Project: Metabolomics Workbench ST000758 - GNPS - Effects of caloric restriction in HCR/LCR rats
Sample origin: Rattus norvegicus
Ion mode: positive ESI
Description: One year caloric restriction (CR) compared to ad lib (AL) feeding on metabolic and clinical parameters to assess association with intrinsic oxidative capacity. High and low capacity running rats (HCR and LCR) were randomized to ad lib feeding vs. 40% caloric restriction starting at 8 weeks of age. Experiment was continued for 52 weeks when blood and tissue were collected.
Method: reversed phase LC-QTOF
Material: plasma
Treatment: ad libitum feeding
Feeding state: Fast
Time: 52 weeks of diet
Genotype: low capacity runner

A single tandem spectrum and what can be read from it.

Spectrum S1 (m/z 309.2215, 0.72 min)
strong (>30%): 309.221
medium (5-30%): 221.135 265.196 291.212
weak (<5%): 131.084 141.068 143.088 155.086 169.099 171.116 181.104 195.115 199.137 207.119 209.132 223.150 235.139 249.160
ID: Tentative composition C22H29O+.
